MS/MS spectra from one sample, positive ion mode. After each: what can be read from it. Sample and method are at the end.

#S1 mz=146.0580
91.0513,160
116.0527,35
117.0535,78
118.0622,790 [C6H9NNa+ (CO lost)]
133.9553,53
144.0705,27
146.0586,999 [C7H9NNaO+ (precursor)]
Result: Tentative composition C7H9NNaO+. A better scan would help confirm this. It comes off at 0.9 min.
Ranked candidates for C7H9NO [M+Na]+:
- 4-(Methylamino)phenol, CNc1ccc(O)cc1 (0.10)
- not listed (0.90)

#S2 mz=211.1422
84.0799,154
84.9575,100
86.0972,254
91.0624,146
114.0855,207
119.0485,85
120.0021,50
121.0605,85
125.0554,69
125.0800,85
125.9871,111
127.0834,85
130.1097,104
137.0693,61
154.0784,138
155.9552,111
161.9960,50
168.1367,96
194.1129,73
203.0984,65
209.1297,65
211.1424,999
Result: Composition C11H19N2O2+; not identified further. A better scan would help confirm this. It comes off at 1.2 min.

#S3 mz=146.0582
91.0525,204
117.0567,97
118.0632,911 [C6H9NNa+ (CO lost)]
119.0692,62
146.0582,999 [C7H9NNaO+ (precursor)]
Result: Tentative composition C7H9NNaO+. A better scan would help confirm this. It comes off at 0.9 min.
Ranked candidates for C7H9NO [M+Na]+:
- 4-(Methylamino)phenol, CNc1ccc(O)cc1 (0.10)
- not listed (0.90)

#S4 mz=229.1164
83.9037,46
84.0427,437
86.0957,126 [C5H12N+]
113.1073,161 [C6H13N2+]
116.0396,62
116.0751,79
118.0844,463
128.9379,68
129.9487,51
141.1000,232
155.1124,31
165.1335,42
168.0635,48
169.0943,73
171.1035,53
174.1379,37
181.0947,35
183.1115,999 [C9H15N2O2+ (CH2O2 lost)]
184.1143,119
211.0853,90
211.1073,276 [C10H15N2O3+ (H2O lost)]
212.1160,38
219.0896,71
227.1743,53
229.1142,296
Result: Likely formula C10H16N2O4 ([M+H]+, ion C10H17N2O4+). A better scan would help confirm this. It comes off at 0.9 min.

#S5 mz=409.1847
85.0475,50
86.0553,77
86.0985,44
116.0551,74
117.0693,46 [C9H9+]
118.0639,160 [C8H8N+]
120.0820,92
128.0680,54
129.0992,67
130.0491,52 [C5H8NO3+]
132.0787,96
136.0735,94
143.0696,66 [C7H11O3+]
144.0773,112
146.0577,405
159.0895,115
187.1025,46
188.0190,60
188.0690,999
189.0741,202
190.0781,52
205.0963,777 [C11H13N2O2+]
217.0923,53 [C7H13N4O4+]
235.0996,50
285.1663,44
305.6785,47
325.0938,44 [C16H13N4O4+ (C6H12 lost)]
343.8435,129
Result: Tentative composition C22H25N4O4+. A better scan would help confirm this. It comes off at 0.9 min.

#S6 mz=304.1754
86.0935,160
91.0513,149
98.0575,211
100.0741,62
102.0530,44
102.0661,50 [C3H8N3O+]
110.0699,101 [C5H8N3+]
120.0781,281
127.0533,43 [C10H7+]
130.0443,40
130.0626,40
138.0586,44
142.0633,93
154.0691,44
159.0835,96
172.1115,89 [C12H14N+]
175.0861,257 [C10H11N2O+]
188.0649,61
189.1208,110
198.0911,46 [C13H12NO+]
199.1782,46
200.1064,221 [C13H14NO+]
213.1010,46 [C13H13N2O+ (C2H9N3O lost)]
217.1326,415 [C13H17N2O+ (C2H5N3O lost)]
245.1266,645 [C14H17N2O2+ (CH5N3 lost)]
246.1308,133
302.2061,43
304.1766,999 [C15H22N5O2+ (precursor)]
Result: [M+H]+ of C15H21N5O2; probably N=C(N)NCCCC1NC(=O)C(Cc2ccccc2)NC1=O or a near isomer. Class: Carboxylic acids and derivatives. It comes off at 1.2 min.
Ranked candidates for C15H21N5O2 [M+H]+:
- N=C(N)NCCCC1NC(=O)C(Cc2ccccc2)NC1=O (0.74)
- not listed (0.26)

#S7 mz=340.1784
84.0421,150
86.0579,247
110.0700,918 [C5H8N3+]
120.0766,365
129.1002,314
130.0637,999 [C9H8N+]
132.0837,194
136.0732,136 [C6H8N4+•]
142.0663,166
147.0733,332
153.0665,180 [C7H9N2O2+]
155.0781,726
157.0759,146 [C10H9N2+]
166.0865,126 [C9H12NO2+]
170.0593,363 [C11H8NO+]
177.1001,324 [C8H11N5+•]
226.1177,176
227.0983,138
238.1196,148 [C14H14N4+•]
244.1265,661
249.0944,174
260.1365,377
266.1236,549
284.1367,320 [C16H18N3O2+ (C2H4N2 lost)]
288.1114,156
323.1468,387 [C18H19N4O2+ (NH3 lost)]
324.1422,158 [C17H18N5O2+ (CH4 lost)]
326.1620,332 [C17H20N5O2+ (CH2 lost)]
Result: [M+H]+ of C18H21N5O2; probably Alogliptin, Cn1c(=O)cc(N2CCCC(N)C2)n(Cc2ccccc2C#N)c1=O or a near isomer. A better scan would help confirm this. It comes off at 1.0 min.
Ranked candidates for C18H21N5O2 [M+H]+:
- Alogliptin, Cn1c(=O)cc(N2CCCC(N)C2)n(Cc2ccccc2C#N)c1=O (0.40)
- not listed (0.60)

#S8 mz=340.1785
84.0406,163
86.0583,159
86.0954,171 [C5H12N+]
110.0700,864 [C5H8N3+]
120.0784,586
129.0980,136
130.0623,999
132.0795,215 [C9H10N+]
137.0723,213
147.0751,208
153.0637,310 [C5H7N5O+•]
155.0814,782 [C7H11N2O2+]
157.0703,231 [C5H9N4O2+]
159.0917,121 [C10H11N2+]
170.0556,189
173.0912,130
177.1016,480 [C10H13N2O+]
182.0813,114
197.0919,135
205.0941,145 [C9H11N5O+•]
227.1008,289
238.1166,159
244.1299,430 [C13H16N4O+•]
249.1012,143 [C16H13N2O+ (C2H9N3O lost)]
266.1273,287 [C16H16N3O+ (C2H6N2O lost)]
284.1397,879 [C16H18N3O2+ (C2H4N2 lost)]
323.1460,234
326.1609,236 [C17H20N5O2+ (CH2 lost)]
Result: Tentative composition C18H22N5O2+. A better scan would help confirm this. It comes off at 1.0 min.

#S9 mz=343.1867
86.0573,18
110.0678,32
112.0756,17
115.0522,16
115.0839,18
120.0798,21
127.0846,39
130.0634,443
131.0677,30
132.0794,59 [C9H10N+]
153.0656,67 [C7H9N2O2+]
155.0799,181
156.0862,21
157.0747,13
159.0898,41
170.0567,70
171.0643,16
197.1040,17
244.1231,20
283.1533,14
284.1380,188 [C16H18N3O2+ (CH5N3 lost)]
285.1437,20
326.1613,79 [C17H20N5O2+ (NH3 lost)]
343.1870,999 [C17H23N6O2+ (precursor)]
Result: Composition C17H23N6O2+; not identified further. Class: Indoles and derivatives. It comes off at 1.0 min.

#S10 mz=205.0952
99.0539,118 [C4H7N2O+]
115.0504,112 [C4H7N2O2+ (C7H6 lost)]
117.0127,44
118.0646,294 [C8H8N+ (C3H5NO2 lost)]
124.0883,35
127.0266,42
127.0520,39
127.0845,95
129.0983,71
132.0634,98
133.0826,60
142.0223,47
142.0655,55 [C10H8N+ (CH5NO2 lost)]
143.0708,147
144.0786,248
146.0296,50
146.0582,632
147.0672,35
155.0822,138 [C7H11N2O2+ (C4H2 lost)]
157.0792,38
159.0911,181 [C10H11N2+ (CH2O2 lost)]
160.0343,35
161.0324,35
170.0615,45
171.0638,38
188.0696,999 [C11H10NO2+ (NH3 lost)]
189.0710,74
190.0741,96
Result: Composition C11H13N2O2+; not identified further. A better scan would help confirm this. It comes off at 1.0 min.
Ranked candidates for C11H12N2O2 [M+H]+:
- Tryptophan, NC(Cc1c[nH]c2ccccc12)C(=O)O (0.28)
- not listed (0.72)

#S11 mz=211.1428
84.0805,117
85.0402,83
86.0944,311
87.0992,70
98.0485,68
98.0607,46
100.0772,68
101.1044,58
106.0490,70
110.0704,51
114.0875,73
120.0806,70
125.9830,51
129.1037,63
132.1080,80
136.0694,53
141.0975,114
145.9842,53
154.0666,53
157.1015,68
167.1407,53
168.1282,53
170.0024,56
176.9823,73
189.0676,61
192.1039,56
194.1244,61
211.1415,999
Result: Fragments with one fitting formula: 98.0607 C5H8NO+, 85.0402 C3H5N2O+, 84.0805 C5H10N+. Possible markers: 84.0805 (lysine or pipecolate immonium). It comes off at 1.2 min.

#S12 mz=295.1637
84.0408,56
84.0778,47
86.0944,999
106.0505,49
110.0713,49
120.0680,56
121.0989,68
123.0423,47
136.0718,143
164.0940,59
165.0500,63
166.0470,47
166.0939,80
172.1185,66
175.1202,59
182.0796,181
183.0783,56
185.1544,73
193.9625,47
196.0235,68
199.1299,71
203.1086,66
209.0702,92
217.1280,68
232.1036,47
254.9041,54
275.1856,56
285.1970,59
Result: Composition C15H23N2O4+; not identified further. A better scan would help confirm this. Much of the strong signal is not assigned to this ion. It comes off at 1.0 min.

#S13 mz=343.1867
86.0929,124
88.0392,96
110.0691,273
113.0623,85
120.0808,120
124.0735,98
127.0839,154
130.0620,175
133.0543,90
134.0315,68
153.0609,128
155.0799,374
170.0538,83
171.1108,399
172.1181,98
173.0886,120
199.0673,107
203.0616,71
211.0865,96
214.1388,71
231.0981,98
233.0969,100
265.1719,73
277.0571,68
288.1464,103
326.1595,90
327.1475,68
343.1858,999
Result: Composition C17H23N6O2+; not identified further. A better scan would help confirm this. It comes off at 1.0 min.

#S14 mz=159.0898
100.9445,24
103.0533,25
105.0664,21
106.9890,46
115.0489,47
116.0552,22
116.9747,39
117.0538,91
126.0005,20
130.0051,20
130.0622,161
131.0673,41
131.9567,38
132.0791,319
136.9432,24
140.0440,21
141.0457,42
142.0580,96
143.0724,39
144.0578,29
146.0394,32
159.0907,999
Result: Precursor loses HCN to 132.0791. Fragments with one fitting formula: 117.0538 C5H9O3+. It comes off at 0.9 min.

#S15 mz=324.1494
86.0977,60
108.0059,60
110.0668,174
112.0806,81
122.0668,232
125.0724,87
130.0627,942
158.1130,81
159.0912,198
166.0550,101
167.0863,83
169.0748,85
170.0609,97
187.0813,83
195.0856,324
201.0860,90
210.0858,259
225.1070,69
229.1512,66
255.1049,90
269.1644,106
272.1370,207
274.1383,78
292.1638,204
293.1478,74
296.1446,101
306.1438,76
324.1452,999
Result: Unassigned. It comes off at 1.0 min.

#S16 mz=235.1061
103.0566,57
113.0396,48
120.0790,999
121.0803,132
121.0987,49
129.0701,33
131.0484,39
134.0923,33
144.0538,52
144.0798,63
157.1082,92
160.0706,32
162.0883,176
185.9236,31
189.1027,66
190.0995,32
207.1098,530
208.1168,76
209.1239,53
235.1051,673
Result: Composition C12H15N2O3+; not identified further. A better scan would help confirm this. It comes off at 1.1 min.

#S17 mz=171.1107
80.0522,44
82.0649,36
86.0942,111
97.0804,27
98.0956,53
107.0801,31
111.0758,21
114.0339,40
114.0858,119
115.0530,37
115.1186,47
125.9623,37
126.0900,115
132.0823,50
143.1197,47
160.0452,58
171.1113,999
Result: Precursor loses CH3NO to 126.0900. Fragments with one fitting formula: 107.0801 C3H11N2O2+, 98.0956 C6H12N+, 82.0649 C5H8N+. It comes off at 0.9 min.

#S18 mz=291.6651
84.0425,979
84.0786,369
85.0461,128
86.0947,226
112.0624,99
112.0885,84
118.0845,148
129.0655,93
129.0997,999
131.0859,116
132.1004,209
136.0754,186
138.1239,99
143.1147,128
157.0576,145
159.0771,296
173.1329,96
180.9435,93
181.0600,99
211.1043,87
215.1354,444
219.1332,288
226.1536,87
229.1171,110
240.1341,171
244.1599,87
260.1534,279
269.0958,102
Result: Unassigned. It comes off at 0.8 min.

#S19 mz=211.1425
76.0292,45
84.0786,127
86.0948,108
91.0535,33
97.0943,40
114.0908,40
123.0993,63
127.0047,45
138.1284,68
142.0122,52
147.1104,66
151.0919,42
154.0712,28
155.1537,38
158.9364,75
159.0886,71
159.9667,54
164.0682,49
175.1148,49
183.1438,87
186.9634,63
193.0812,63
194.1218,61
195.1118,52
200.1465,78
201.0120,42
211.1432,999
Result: Composition C11H19N2O2+; not identified further. A better scan would help confirm this. It comes off at 1.0 min.

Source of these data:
Study organism: Homo sapiens
Acquired on: maXis
Sample metadata: medium: brain heart infusion broth; material: culture supernatant; strain: Clostridium aldenense WAL-18727; extract: SPE, 100% methanol elution; setting: anaerobic; method: C18 reverse phase, positive ESI, maXis Impact HD
Project: HMP cultures full set
Tags: bacteria, cultures, gut
